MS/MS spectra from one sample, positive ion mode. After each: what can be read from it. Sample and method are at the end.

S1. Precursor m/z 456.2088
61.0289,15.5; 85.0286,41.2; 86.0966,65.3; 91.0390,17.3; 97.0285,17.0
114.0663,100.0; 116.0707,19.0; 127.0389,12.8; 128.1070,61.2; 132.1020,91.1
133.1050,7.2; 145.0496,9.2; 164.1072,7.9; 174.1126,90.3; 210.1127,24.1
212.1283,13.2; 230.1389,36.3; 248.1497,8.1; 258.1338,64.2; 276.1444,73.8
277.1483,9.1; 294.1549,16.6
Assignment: Ion C18H34NO12+, likely [M+H]+ of C18H33NO12; structure open. Estimated probability 0.96. Eluted at 0.4 min.
Possible structures for C18H33NO12 [M+H]+ (probability): 0.16 CC(C)CC(NC1OC(CO)C(OC2OC(CO)C(O)C(O)C2O)C(O)C1O)C(=O)O | 0.84 none of these
Peak formulas, by exact mass: 294.1549: C12H24NO7+ | 276.1444: C12H22NO6+ | 258.1338: C12H20NO5+ | 248.1497: C11H22NO5+ | 230.1389: C11H20NO4+ | 212.1283: C11H18NO3+ | 210.1127: C11H16NO3+ | 174.1126: C8H16NO3+ | 164.1072: C10H14NO+ | 145.0496: C6H9O4+ | 132.1020: C6H14NO2+ | 128.1070: C7H14NO+ | 127.0389: C6H7O3+ | 97.0285: C5H5O2+ | 91.0390: C3H7O3+ | 86.0966: C5H12N+ | 85.0286: C4H5O2+ | 61.0289: C2H5O2+

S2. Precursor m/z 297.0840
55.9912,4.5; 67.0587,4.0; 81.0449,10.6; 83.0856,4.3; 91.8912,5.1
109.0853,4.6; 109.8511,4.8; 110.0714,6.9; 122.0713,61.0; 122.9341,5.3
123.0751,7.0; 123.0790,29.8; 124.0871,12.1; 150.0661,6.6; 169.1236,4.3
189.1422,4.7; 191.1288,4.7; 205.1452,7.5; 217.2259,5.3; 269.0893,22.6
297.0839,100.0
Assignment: Tentatively Cc1ncc(Cn2c(C)c(CCO)sc2=S)c(N)n1 (C12H16N4OS2, [M+H]+). Class: Diazines. Estimated probability 0.67. Eluted at 1.2 min.
Possible structures for C12H16N4OS2 [M+H]+ (probability): 0.67 Cc1ncc(Cn2c(C)c(CCO)sc2=S)c(N)n1 | 0.33 none of these
Peak formulas, by exact mass: 297.0839: C12H17N4OS2+ precursor | 269.0893: C11H17N4S2+ | 205.1452: C11H17N4+ | 191.1288: C10H15N4+ | 150.0661: C7H8N3O+ | 124.0871: C6H10N3+ | 123.0790: C6H9N3+• | 122.0713: C6H8N3+ | 110.0714: C5H8N3+ | 83.0856: C6H11+ | 81.0449: C4H5N2+

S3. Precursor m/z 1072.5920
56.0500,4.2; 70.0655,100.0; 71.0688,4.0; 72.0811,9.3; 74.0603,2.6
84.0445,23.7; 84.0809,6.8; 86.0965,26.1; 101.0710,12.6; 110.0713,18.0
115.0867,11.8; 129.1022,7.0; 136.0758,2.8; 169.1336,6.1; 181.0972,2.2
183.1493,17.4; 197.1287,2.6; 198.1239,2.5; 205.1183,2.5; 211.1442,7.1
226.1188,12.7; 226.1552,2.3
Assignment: Low-mass fragments fit 169.1336 C9H17N2O+, 129.1022 C6H13N2O+, 115.0867 C5H11N2O+, 110.0713 C5H8N3+, 101.0710 C4H9N2O+, 86.0965 C5H12N+, 84.0809 C5H10N+, 84.0445 C4H6NO+, 72.0811 C4H10N+, 70.0655 C4H8N+. Often a marker: 110.0713 (histidine immonium), 86.0965 (leucine or isoleucine immonium), 84.0445 (glutamate or glutamine fragment); isomers are possible. No formula scored well. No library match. Eluted at 3.8 min.

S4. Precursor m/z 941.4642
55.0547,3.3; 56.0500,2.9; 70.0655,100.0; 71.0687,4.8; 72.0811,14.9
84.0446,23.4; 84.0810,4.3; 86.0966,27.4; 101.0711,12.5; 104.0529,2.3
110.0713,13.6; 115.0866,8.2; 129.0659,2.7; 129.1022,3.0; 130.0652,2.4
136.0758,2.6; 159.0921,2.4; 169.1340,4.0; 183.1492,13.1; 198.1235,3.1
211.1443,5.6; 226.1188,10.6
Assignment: Low-mass fragments fit 115.0866 C5H11N2O+, 110.0713 C5H8N3+, 101.0711 C4H9N2O+, 86.0966 C5H12N+, 84.0446 C4H6NO+, 72.0811 C4H10N+, 70.0655 C4H8N+. Often a marker: 86.0966 (leucine or isoleucine immonium), 84.0446 (glutamate or glutamine fragment), 70.0655 (proline immonium); isomers are possible. No formula scored well. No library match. Eluted at 3.8 min.

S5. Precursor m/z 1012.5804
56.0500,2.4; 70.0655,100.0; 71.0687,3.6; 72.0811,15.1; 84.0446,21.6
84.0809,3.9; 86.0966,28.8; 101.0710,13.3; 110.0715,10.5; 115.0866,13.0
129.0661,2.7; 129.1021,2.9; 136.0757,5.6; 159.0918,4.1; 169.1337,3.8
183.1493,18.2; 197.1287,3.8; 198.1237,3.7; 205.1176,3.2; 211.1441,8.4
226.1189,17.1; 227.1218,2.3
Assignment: Low-mass fragments fit 136.0757 C8H10NO+, 115.0866 C5H11N2O+, 110.0715 C5H8N3+, 101.0710 C4H9N2O+, 86.0966 C5H12N+, 84.0446 C4H6NO+, 72.0811 C4H10N+, 70.0655 C4H8N+. Often a marker: 86.0966 (leucine or isoleucine immonium), 84.0446 (glutamate or glutamine fragment), 70.0655 (proline immonium); isomers are possible. No formula scored well. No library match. Eluted at 4.0 min.

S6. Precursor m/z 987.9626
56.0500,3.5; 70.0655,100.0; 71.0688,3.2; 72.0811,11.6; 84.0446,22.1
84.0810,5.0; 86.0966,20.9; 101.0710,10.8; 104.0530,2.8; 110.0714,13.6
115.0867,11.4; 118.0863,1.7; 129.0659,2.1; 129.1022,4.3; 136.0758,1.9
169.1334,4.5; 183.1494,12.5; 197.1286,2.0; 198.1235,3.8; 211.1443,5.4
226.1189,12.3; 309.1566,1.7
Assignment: Low-mass fragments fit 115.0867 C5H11N2O+, 110.0714 C5H8N3+, 101.0710 C4H9N2O+, 86.0966 C5H12N+, 84.0446 C4H6NO+, 72.0811 C4H10N+, 70.0655 C4H8N+. Often a marker: 86.0966 (leucine or isoleucine immonium), 84.0446 (glutamate or glutamine fragment), 70.0655 (proline immonium); isomers are possible. No formula scored well. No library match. Eluted at 4.3 min.

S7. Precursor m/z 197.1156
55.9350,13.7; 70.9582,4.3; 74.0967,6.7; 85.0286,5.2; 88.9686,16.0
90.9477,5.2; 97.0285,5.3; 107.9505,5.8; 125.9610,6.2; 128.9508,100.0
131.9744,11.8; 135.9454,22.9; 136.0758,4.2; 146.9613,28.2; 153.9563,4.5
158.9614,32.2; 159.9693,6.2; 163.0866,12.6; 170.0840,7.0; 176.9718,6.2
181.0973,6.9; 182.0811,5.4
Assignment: Low-mass fragments fit 97.0285 C5H5O2+, 85.0286 C4H5O2+, 74.0967 C4H12N+. No formula scored well. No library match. Eluted at 8.5 min.

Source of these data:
Species: Homo sapiens
Instrument: Q Exactive
Run details: material: human milk
Tags: Human milk, Breastmilk
MassIVE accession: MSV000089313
